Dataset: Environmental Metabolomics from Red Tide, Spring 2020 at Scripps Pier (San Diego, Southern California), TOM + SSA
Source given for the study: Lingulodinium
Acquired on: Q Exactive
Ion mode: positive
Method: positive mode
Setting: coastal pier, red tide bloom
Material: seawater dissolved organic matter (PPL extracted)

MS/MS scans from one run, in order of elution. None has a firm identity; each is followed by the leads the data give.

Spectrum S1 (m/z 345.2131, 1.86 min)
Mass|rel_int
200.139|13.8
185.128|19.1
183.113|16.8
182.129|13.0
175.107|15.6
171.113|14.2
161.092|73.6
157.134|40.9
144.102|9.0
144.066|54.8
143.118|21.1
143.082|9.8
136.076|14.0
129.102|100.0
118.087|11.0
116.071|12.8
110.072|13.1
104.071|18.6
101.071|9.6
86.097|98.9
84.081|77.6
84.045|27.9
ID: Ion C15H29N4O5+, likely [M+H]+ of C15H28N4O5; structure open. Confidence 0.88.
Fragment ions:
  200.139 = C9H18N3O2+
  185.128 = C9H17N2O2+
  183.113 = C9H15N2O2+
  182.129 = C9H16N3O+
  175.107 = C7H15N2O3+
  171.113 = C8H15N2O2+
  161.092 = C6H13N2O3+
  157.134 = C8H17N2O+
  144.102 = C7H14NO2+
  144.066 = C6H10NO3+
  143.118 = C7H15N2O+
  143.082 = C6H11N2O2+
  136.076 = C8H10NO+
  118.087 = C5H12NO2+
  116.071 = C5H10NO2+
  110.072 = C5H8N3+
  104.071 = C4H10NO2+
  101.071 = C4H9N2O+
  86.097 = C5H12N+
  84.081 = C5H10N+
  84.045 = C4H6NO+

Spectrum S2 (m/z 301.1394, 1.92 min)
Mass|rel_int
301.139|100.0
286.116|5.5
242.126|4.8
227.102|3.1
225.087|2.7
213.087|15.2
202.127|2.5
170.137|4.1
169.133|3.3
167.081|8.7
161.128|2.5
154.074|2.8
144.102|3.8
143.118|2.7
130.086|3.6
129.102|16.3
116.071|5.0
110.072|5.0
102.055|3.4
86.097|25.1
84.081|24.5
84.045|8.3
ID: Ion formula probably C13H21N2O6+. Confidence 0.61.
Fragment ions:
  301.139 = C13H21N2O6+ (precursor)
  286.116 = C12H18N2O6+•
  242.126 = C11H18N2O4+•
  227.102 = C10H15N2O4+
  225.087 = C10H13N2O4+
  213.087 = C9H13N2O4+
  169.133 = C9H17N2O+
  167.081 = C8H11N2O2+
  161.128 = C7H17N2O2+
  154.074 = C7H10N2O2+•
  144.102 = C7H14NO2+
  143.118 = C7H15N2O+
  130.086 = C6H12NO2+
  116.071 = C5H10NO2+
  102.055 = C4H8NO2+
  86.097 = C5H12N+
  84.081 = C5H10N+
  84.045 = C4H6NO+

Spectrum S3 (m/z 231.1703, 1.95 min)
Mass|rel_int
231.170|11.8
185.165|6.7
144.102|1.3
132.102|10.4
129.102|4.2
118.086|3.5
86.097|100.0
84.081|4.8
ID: [M+H]+ of C11H22N2O3; a weak lead is H-Ile-Val-OH, CCC(C)C(N)C(=O)NC(C(=O)O)C(C)C or something close to it. Likely class: Carboxylic acids and derivatives. Confidence 0.51.
Ranked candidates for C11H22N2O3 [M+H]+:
  0.51 H-Ile-Val-OH, CCC(C)C(N)C(=O)NC(C(=O)O)C(C)C
  0.06 Leucylvaline, CC(C)CC(N)C(=O)NC(C(=O)O)C(C)C
  0.43 something else
Fragment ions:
  231.170 = C11H23N2O3+ (precursor)
  185.165 = C10H21N2O+
  132.102 = C6H14NO2+
  86.097 = C5H12N+
  84.081 = C5H10N+

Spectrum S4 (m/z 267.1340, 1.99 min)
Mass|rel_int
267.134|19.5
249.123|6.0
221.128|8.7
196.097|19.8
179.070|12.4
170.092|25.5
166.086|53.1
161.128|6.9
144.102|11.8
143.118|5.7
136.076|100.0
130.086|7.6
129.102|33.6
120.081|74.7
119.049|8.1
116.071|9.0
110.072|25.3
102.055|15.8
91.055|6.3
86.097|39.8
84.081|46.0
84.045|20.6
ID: [M+H]+ of C13H18N2O4; probably H-Thr-Phe-OH, CC(O)C(N)C(=O)NC(Cc1ccccc1)C(=O)O or a near isomer. Likely class: Carboxylic acids and derivatives. Confidence 0.70.
Ranked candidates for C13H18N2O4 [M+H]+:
  0.28 H-Thr-Phe-OH, CC(O)C(N)C(=O)NC(Cc1ccccc1)C(=O)O
  0.72 something else
Fragment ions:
  267.134 = C13H19N2O4+ (precursor)
  249.123 = C13H17N2O3+
  221.128 = C12H17N2O2+
  196.097 = C10H14NO3+
  179.070 = C10H11O3+
  166.086 = C9H12NO2+
  144.102 = C7H14NO2+
  143.118 = C7H15N2O+
  136.076 = C8H10NO+
  130.086 = C6H12NO2+
  119.049 = C8H7O+
  116.071 = C5H10NO2+
  102.055 = C4H8NO2+
  91.055 = C7H7+
  86.097 = C5H12N+
  84.081 = C5H10N+
  84.045 = C4H6NO+

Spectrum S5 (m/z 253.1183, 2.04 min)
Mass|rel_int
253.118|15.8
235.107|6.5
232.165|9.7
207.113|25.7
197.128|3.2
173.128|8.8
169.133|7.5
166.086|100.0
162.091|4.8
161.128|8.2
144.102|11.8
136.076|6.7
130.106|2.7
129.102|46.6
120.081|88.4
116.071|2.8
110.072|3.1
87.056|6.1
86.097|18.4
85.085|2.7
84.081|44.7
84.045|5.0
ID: [M+H]+ of C12H16N2O4; probably Ser-phe, NC(CO)C(=O)NC(Cc1ccccc1)C(=O)O or a near isomer. Likely class: Carboxylic acids and derivatives. Confidence 0.84.
Ranked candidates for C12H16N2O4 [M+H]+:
  0.84 Ser-phe, NC(CO)C(=O)NC(Cc1ccccc1)C(=O)O
  0.16 something else
Fragment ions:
  253.118 = C12H17N2O4+ (precursor)
  235.107 = C12H15N2O3+
  207.113 = C11H15N2O2+
  169.133 = C9H17N2O+
  166.086 = C9H12NO2+
  162.091 = C10H12NO+
  144.102 = C7H14NO2+
  136.076 = C8H10NO+
  87.056 = C3H7N2O+
  86.097 = C5H12N+
  84.081 = C5H10N+
  84.045 = C4H6NO+

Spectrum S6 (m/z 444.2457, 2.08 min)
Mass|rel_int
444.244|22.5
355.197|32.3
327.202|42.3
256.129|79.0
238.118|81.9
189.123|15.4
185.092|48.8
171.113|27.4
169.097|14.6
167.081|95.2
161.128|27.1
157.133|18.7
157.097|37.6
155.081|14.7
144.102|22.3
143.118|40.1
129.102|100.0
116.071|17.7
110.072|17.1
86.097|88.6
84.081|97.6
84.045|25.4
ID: By mass alone: 171.113 C8H15N2O2+, 169.097 C8H13N2O2+, 167.081 C8H11N2O2+, 161.128 C7H17N2O2+, 157.133 C8H17N2O+, 157.097 C7H13N2O2+, 155.081 C7H11N2O2+, 144.102 C7H14NO2+, 143.118 C7H15N2O+, 116.071 C5H10NO2+, 110.072 C5H8N3+, 86.097 C5H12N+, 84.081 C5H10N+, 84.045 C4H6NO+. Possible markers: 110.072 (histidine immonium), 86.097 (leucine or isoleucine immonium), 84.081 (lysine or pipecolate immonium). No formula scored well. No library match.

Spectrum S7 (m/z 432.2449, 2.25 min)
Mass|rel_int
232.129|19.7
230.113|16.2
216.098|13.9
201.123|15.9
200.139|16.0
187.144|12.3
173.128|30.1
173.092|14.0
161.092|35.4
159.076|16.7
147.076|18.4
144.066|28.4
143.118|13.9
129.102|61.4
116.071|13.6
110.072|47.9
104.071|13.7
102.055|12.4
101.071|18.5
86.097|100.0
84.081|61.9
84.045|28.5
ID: Ion formula probably C18H34N5O7+. Confidence 0.68.
Fragment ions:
  232.129 = C9H18N3O4+
  230.113 = C9H16N3O4+
  216.098 = C8H14N3O4+
  201.123 = C9H17N2O3+
  200.139 = C9H18N3O2+
  187.144 = C9H19N2O2+
  173.128 = C8H17N2O2+
  173.092 = C7H13N2O3+
  161.092 = C6H13N2O3+
  159.076 = C6H11N2O3+
  147.076 = C5H11N2O3+
  144.066 = C6H10NO3+
  143.118 = C7H15N2O+
  116.071 = C5H10NO2+
  110.072 = C5H8N3+
  104.071 = C4H10NO2+
  102.055 = C4H8NO2+
  101.071 = C4H9N2O+
  86.097 = C5H12N+
  84.081 = C5H10N+
  84.045 = C4H6NO+

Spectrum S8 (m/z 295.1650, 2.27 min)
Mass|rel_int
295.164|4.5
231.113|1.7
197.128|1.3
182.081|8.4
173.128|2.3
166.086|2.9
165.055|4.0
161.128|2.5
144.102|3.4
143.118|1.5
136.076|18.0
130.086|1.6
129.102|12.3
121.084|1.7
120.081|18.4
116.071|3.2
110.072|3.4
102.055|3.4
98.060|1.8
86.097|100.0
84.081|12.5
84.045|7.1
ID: [M+H]+ of C15H22N2O4; a weak lead is H-Leu-Tyr-OH, CC(C)CC(N)C(=O)NC(Cc1ccc(O)cc1)C(=O)O or something close to it. Likely class: Carboxylic acids and derivatives. Confidence 0.54.
Ranked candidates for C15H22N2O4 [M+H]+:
  0.54 H-Leu-Tyr-OH, CC(C)CC(N)C(=O)NC(Cc1ccc(O)cc1)C(=O)O
  0.11 Ile-Tyr, CCC(C)C(N)C(=O)NC(Cc1ccc(O)cc1)C(=O)O
  0.35 something else
Fragment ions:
  295.164 = C15H23N2O4+ (precursor)
  182.081 = C9H12NO3+
  136.076 = C8H10NO+
  86.097 = C5H12N+
  84.081 = C5H10N+
  84.045 = C4H6NO+

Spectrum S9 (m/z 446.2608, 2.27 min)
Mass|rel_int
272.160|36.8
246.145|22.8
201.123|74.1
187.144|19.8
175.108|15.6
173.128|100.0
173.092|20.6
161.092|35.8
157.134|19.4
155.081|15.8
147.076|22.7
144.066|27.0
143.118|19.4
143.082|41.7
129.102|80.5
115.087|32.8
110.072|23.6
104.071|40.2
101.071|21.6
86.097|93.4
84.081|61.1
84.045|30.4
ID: Ion formula probably C19H36N5O7+. A better scan would help confirm this. Confidence 0.74.
Fragment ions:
  272.160 = C12H22N3O4+
  246.145 = C10H20N3O4+
  201.123 = C9H17N2O3+
  187.144 = C9H19N2O2+
  175.108 = C7H15N2O3+
  173.128 = C8H17N2O2+
  173.092 = C7H13N2O3+
  161.092 = C6H13N2O3+
  157.134 = C8H17N2O+
  155.081 = C7H11N2O2+
  147.076 = C5H11N2O3+
  144.066 = C6H10NO3+
  143.118 = C7H15N2O+
  143.082 = C6H11N2O2+
  115.087 = C5H11N2O+
  110.072 = C5H8N3+
  104.071 = C4H10NO2+
  101.071 = C4H9N2O+
  86.097 = C5H12N+
  84.081 = C5H10N+
  84.045 = C4H6NO+

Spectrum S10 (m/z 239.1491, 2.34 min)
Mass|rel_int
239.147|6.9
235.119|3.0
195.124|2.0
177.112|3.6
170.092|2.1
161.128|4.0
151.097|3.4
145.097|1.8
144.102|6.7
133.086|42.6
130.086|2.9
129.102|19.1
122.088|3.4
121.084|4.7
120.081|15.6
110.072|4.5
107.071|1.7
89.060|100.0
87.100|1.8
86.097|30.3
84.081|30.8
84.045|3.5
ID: By mass alone: 144.102 C7H14NO2+, 133.086 C6H13O3+, 89.060 C4H9O2+, 86.097 C5H12N+, 84.081 C5H10N+. Possible markers: 133.086 (polyethylene glycol unit), 89.060 (polyethylene glycol unit), 86.097 (leucine or isoleucine immonium). No formula scored well. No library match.

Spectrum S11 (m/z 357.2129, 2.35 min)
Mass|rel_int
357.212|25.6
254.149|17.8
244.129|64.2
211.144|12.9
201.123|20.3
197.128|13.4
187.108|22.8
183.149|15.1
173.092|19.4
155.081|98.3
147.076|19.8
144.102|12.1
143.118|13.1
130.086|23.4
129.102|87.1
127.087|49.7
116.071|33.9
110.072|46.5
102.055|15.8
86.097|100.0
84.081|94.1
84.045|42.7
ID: Ion C16H29N4O5+, likely [M+H]+ of C16H28N4O5; structure open. Confidence 0.87.
Fragment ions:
  357.212 = C16H29N4O5+ (precursor)
  254.149 = C12H20N3O3+
  244.129 = C10H18N3O4+
  211.144 = C11H19N2O2+
  201.123 = C9H17N2O3+
  197.128 = C10H17N2O2+
  187.108 = C8H15N2O3+
  183.149 = C10H19N2O+
  173.092 = C7H13N2O3+
  155.081 = C7H11N2O2+
  147.076 = C5H11N2O3+
  144.102 = C7H14NO2+
  143.118 = C7H15N2O+
  130.086 = C6H12NO2+
  127.087 = C6H11N2O+
  116.071 = C5H10NO2+
  110.072 = C5H8N3+
  102.055 = C4H8NO2+
  86.097 = C5H12N+
  84.081 = C5H10N+
  84.045 = C4H6NO+

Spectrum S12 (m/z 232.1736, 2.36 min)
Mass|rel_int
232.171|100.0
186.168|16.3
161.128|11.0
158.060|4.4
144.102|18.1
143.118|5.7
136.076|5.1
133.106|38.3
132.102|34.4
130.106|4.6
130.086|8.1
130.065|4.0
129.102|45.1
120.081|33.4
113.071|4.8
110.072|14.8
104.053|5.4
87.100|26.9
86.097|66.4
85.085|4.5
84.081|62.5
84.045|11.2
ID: Ion C11H23N2O3+, likely [M+H]+ of C11H22N2O3; structure open. Likely class: Carboxylic acids and derivatives. What was isolated is the M+1 isotope of that ion. Confidence 0.89.

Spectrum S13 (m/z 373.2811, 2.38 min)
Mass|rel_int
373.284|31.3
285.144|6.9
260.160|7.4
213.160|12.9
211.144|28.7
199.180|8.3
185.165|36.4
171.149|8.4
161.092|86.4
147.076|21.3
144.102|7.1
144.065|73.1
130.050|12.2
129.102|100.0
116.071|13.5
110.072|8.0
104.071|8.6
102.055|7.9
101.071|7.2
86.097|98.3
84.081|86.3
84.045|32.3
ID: [M+H]+ of C18H36N4O4; a weak lead is Leu-Lys-Leu, CC(C)CC(N)C(=O)NC(CCCCN)C(=O)NC(CC(C)C)C(=O)O or something close to it. Confidence 0.51.
Fragment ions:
  373.284 = C18H37N4O4+ (precursor)
  260.160 = C11H22N3O4+
  213.160 = C11H21N2O2+
  211.144 = C11H19N2O2+
  199.180 = C11H23N2O+
  185.165 = C10H21N2O+
  171.149 = C9H19N2O+
  161.092 = C6H13N2O3+
  147.076 = C5H11N2O3+
  144.102 = C7H14NO2+
  144.065 = C6H10NO3+
  130.050 = C5H8NO3+
  116.071 = C5H10NO2+
  110.072 = C5H8N3+
  104.071 = C4H10NO2+
  102.055 = C4H8NO2+
  101.071 = C4H9N2O+
  86.097 = C5H12N+
  84.081 = C5H10N+
  84.045 = C4H6NO+

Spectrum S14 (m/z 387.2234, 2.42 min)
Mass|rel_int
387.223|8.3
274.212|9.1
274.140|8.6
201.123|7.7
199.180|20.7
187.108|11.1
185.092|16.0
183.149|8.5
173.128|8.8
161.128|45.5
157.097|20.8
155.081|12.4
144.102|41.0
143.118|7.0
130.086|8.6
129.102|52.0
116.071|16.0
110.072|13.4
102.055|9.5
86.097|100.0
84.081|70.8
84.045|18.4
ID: Ion C17H31N4O6+, likely [M+H]+ of C17H30N4O6; structure open. Likely class: Polypeptides. Confidence 0.89.
Fragment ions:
  387.223 = C17H31N4O6+ (precursor)
  274.212 = C13H28N3O3+
  274.140 = C11H20N3O5+
  201.123 = C9H17N2O3+
  199.180 = C11H23N2O+
  187.108 = C8H15N2O3+
  185.092 = C8H13N2O3+
  183.149 = C10H19N2O+
  173.128 = C8H17N2O2+
  161.128 = C7H17N2O2+
  157.097 = C7H13N2O2+
  155.081 = C7H11N2O2+
  144.102 = C7H14NO2+
  143.118 = C7H15N2O+
  130.086 = C6H12NO2+
  116.071 = C5H10NO2+
  110.072 = C5H8N3+
  102.055 = C4H8NO2+
  86.097 = C5H12N+
  84.081 = C5H10N+
  84.045 = C4H6NO+

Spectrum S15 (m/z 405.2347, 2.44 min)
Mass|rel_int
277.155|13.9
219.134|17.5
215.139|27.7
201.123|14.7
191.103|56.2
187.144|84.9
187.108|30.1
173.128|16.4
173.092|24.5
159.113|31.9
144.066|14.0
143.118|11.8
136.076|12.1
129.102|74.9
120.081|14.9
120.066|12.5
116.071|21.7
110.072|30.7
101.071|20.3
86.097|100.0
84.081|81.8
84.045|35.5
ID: Ion C17H33N4O7+, likely [M+H]+ of C17H32N4O7; structure open. Confidence 0.84.
Fragment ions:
  277.155 = C15H21N2O3+
  219.134 = C9H19N2O4+
  215.139 = C10H19N2O3+
  201.123 = C9H17N2O3+
  191.103 = C7H15N2O4+
  187.144 = C9H19N2O2+
  187.108 = C8H15N2O3+
  173.128 = C8H17N2O2+
  173.092 = C7H13N2O3+
  159.113 = C7H15N2O2+
  144.066 = C6H10NO3+
  143.118 = C7H15N2O+
  136.076 = C8H10NO+
  116.071 = C5H10NO2+
  110.072 = C5H8N3+
  101.071 = C4H9N2O+
  86.097 = C5H12N+
  84.081 = C5H10N+
  84.045 = C4H6NO+

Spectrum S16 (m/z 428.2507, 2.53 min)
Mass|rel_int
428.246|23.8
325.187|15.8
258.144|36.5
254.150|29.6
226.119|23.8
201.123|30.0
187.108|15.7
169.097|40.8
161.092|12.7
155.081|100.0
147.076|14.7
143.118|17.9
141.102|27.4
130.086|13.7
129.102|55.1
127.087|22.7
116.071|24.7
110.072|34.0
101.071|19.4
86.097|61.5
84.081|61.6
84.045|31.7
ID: By mass alone: 169.097 C8H13N2O2+, 161.092 C6H13N2O3+, 155.081 C7H11N2O2+, 147.076 C5H11N2O3+, 143.118 C7H15N2O+, 141.102 C7H13N2O+, 130.086 C6H12NO2+, 127.087 C6H11N2O+, 116.071 C5H10NO2+, 110.072 C5H8N3+, 101.071 C4H9N2O+, 86.097 C5H12N+, 84.081 C5H10N+, 84.045 C4H6NO+. Possible markers: 110.072 (histidine immonium), 86.097 (leucine or isoleucine immonium), 84.081 (lysine or pipecolate immonium). Formula candidates: C19H34N5O6+ 0.12. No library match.

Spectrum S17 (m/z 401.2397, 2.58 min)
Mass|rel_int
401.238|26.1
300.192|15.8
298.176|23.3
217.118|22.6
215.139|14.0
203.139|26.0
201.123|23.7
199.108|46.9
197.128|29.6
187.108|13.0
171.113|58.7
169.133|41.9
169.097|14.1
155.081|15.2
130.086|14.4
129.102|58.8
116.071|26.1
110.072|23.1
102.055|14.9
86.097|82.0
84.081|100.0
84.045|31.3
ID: Ion C18H33N4O6+, likely [M+H]+ of C18H32N4O6; structure open. A better scan would help confirm this. Confidence 0.76.
Fragment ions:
  401.238 = C18H33N4O6+ (precursor)
  300.192 = C14H26N3O4+
  298.176 = C14H24N3O4+
  217.118 = C9H17N2O4+
  215.139 = C10H19N2O3+
  203.139 = C9H19N2O3+
  201.123 = C9H17N2O3+
  199.108 = C9H15N2O3+
  197.128 = C10H17N2O2+
  187.108 = C8H15N2O3+
  171.113 = C8H15N2O2+
  169.133 = C9H17N2O+
  169.097 = C8H13N2O2+
  155.081 = C7H11N2O2+
  130.086 = C6H12NO2+
  116.071 = C5H10NO2+
  110.072 = C5H8N3+
  102.055 = C4H8NO2+
  86.097 = C5H12N+
  84.081 = C5H10N+
  84.045 = C4H6NO+

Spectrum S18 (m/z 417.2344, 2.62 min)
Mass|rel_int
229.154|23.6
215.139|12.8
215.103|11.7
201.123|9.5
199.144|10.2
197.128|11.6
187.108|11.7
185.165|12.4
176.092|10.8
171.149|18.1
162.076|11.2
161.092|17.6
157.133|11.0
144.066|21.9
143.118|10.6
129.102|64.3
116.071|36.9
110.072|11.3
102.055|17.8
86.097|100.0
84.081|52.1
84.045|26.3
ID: Ion formula probably C18H33N4O7+. Confidence 0.59.
Fragment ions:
  229.154 = C11H21N2O3+
  215.139 = C10H19N2O3+
  215.103 = C9H15N2O4+
  201.123 = C9H17N2O3+
  199.144 = C10H19N2O2+
  197.128 = C10H17N2O2+
  187.108 = C8H15N2O3+
  185.165 = C10H21N2O+
  176.092 = C7H14NO4+
  171.149 = C9H19N2O+
  162.076 = C6H12NO4+
  161.092 = C6H13N2O3+
  157.133 = C8H17N2O+
  144.066 = C6H10NO3+
  143.118 = C7H15N2O+
  116.071 = C5H10NO2+
  110.072 = C5H8N3+
  102.055 = C4H8NO2+
  86.097 = C5H12N+
  84.081 = C5H10N+
  84.045 = C4H6NO+

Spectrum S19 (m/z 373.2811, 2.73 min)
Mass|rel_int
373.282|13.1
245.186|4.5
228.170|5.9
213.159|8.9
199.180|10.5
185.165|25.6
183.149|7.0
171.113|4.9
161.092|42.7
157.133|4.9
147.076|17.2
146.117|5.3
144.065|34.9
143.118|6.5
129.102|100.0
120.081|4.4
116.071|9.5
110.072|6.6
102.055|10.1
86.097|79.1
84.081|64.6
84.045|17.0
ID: [M+H]+ of C18H36N4O4; a weak lead is Leu-Lys-Leu, CC(C)CC(N)C(=O)NC(CCCCN)C(=O)NC(CC(C)C)C(=O)O or something close to it. Confidence 0.51.
Fragment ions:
  373.282 = C18H37N4O4+ (precursor)
  245.186 = C12H25N2O3+
  228.170 = C11H22N3O2+
  213.159 = C11H21N2O2+
  199.180 = C11H23N2O+
  185.165 = C10H21N2O+
  183.149 = C10H19N2O+
  171.113 = C8H15N2O2+
  161.092 = C6H13N2O3+
  157.133 = C8H17N2O+
  147.076 = C5H11N2O3+
  146.117 = C7H16NO2+
  144.065 = C6H10NO3+
  143.118 = C7H15N2O+
  116.071 = C5H10NO2+
  110.072 = C5H8N3+
  102.055 = C4H8NO2+
  86.097 = C5H12N+
  84.081 = C5H10N+
  84.045 = C4H6NO+

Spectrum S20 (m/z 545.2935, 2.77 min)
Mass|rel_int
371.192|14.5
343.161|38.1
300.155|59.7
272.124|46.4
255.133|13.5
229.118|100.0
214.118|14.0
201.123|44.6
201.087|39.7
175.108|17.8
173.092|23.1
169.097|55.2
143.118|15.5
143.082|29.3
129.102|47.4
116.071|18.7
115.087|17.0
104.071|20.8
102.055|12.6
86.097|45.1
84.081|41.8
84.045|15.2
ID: Ion formula probably C23H41N6O9+. This spectrum alone may not be enough to confirm it. Confidence 0.51.
Fragment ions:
  371.192 = C16H27N4O6+
  343.161 = C14H23N4O6+
  300.155 = C13H22N3O5+
  272.124 = C11H18N3O5+
  255.133 = C12H19N2O4+
  229.118 = C10H17N2O4+
  214.118 = C9H16N3O3+
  201.123 = C9H17N2O3+
  201.087 = C8H13N2O4+
  175.108 = C7H15N2O3+
  173.092 = C7H13N2O3+
  169.097 = C8H13N2O2+
  143.118 = C7H15N2O+
  143.082 = C6H11N2O2+
  116.071 = C5H10NO2+
  115.087 = C5H11N2O+
  104.071 = C4H10NO2+
  102.055 = C4H8NO2+
  86.097 = C5H12N+
  84.081 = C5H10N+
  84.045 = C4H6NO+

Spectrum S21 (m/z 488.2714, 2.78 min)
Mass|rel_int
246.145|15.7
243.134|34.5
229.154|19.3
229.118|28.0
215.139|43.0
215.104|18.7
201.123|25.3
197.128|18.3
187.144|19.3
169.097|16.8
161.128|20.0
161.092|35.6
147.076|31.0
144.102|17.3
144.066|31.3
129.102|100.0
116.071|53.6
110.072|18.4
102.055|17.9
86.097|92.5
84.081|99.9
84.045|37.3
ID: Ion formula probably C21H38N5O8+. This ion alone may not settle the call. Confidence 0.68.
Fragment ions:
  246.145 = C10H20N3O4+
  243.134 = C11H19N2O4+
  229.154 = C11H21N2O3+
  229.118 = C10H17N2O4+
  215.139 = C10H19N2O3+
  215.104 = C9H15N2O4+
  201.123 = C9H17N2O3+
  197.128 = C10H17N2O2+
  187.144 = C9H19N2O2+
  169.097 = C8H13N2O2+
  161.128 = C7H17N2O2+
  161.092 = C6H13N2O3+
  147.076 = C5H11N2O3+
  144.102 = C7H14NO2+
  144.066 = C6H10NO3+
  116.071 = C5H10NO2+
  110.072 = C5H8N3+
  102.055 = C4H8NO2+
  86.097 = C5H12N+
  84.081 = C5H10N+
  84.045 = C4H6NO+

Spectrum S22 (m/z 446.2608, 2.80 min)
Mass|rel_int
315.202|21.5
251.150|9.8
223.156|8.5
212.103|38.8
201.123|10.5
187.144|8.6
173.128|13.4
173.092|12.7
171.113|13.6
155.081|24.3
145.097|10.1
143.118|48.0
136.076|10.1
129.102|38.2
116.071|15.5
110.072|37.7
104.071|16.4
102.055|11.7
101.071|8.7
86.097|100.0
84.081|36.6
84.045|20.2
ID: Ion formula probably C19H36N5O7+. This spectrum alone may not be enough to confirm it. Confidence 0.55.
Fragment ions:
  315.202 = C14H27N4O4+
  251.150 = C12H19N4O2+
  223.156 = C11H19N4O+
  212.103 = C9H14N3O3+
  201.123 = C9H17N2O3+
  187.144 = C9H19N2O2+
  173.128 = C8H17N2O2+
  173.092 = C7H13N2O3+
  171.113 = C8H15N2O2+
  155.081 = C7H11N2O2+
  145.097 = C6H13N2O2+
  143.118 = C7H15N2O+
  136.076 = C8H10NO+
  116.071 = C5H10NO2+
  110.072 = C5H8N3+
  104.071 = C4H10NO2+
  102.055 = C4H8NO2+
  101.071 = C4H9N2O+
  86.097 = C5H12N+
  84.081 = C5H10N+
  84.045 = C4H6NO+
